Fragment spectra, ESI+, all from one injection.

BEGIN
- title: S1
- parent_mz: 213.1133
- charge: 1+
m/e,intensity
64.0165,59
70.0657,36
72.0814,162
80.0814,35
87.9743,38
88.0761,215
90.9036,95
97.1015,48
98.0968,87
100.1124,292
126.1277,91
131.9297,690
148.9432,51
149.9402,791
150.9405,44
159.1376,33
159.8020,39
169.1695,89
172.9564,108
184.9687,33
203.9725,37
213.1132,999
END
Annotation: Likely inorganic or metal-containing ion. This scan alone may not settle the call. Elutes at 7.1 min.

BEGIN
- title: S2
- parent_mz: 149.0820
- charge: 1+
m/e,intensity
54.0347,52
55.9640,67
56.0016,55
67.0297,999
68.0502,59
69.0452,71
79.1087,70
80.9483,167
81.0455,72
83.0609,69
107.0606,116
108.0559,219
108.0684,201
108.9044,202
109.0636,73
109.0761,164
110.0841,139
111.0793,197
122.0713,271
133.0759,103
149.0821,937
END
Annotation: Ion C7H9N4+, likely [M+H]+ of C7H8N4; structure open. Elutes at 7.2 min.
Peak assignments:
54.0347: C3H4N+ (loss of C4H5N3)
67.0297: C3H3N2+ (loss of C4H6N2)
68.0502: C4H6N+ (loss of C3H3N3)
69.0452: C3H5N2+ (loss of C4H4N2)
81.0455: C4H5N2+ (loss of C3H4N2)
83.0609: C4H7N2+ (loss of C3H2N2)
107.0606: C6H7N2+ (loss of CH2N2)
108.0559: C5H6N3+ (loss of C2H3N)
108.0684: C6H8N2+•
109.0761: C6H9N2+ (loss of CN2)
122.0713: C6H8N3+ (loss of HCN)
149.0821: C7H9N4+ precursor
Structure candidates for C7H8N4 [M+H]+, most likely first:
40% (2,6-dimethylpyrimidin-4-yl)cyanamide, Cc1cc(NC#N)nc(C)n1
14% (4,6-Dimethylpyrimidin-2-yl)cyanamide, Cc1cc(C)nc(NC#N)n1
10% 5,7-dimethyl-[1,2,4]triazolo[1,5-a]pyrimidine, Cc1cc(C)n2ncnc2n1
36% not listed

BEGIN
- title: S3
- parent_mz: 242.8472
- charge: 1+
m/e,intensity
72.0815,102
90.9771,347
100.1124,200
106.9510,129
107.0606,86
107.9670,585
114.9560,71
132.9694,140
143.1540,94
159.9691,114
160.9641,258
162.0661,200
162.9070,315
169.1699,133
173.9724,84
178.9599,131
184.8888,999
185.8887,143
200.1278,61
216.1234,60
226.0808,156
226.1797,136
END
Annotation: Likely inorganic or metal-containing ion. Elutes at 7.1 min.

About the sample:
Acquired on: Q Exactive
Run type: blank
Title: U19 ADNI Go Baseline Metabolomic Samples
Keywords: plasma
Repository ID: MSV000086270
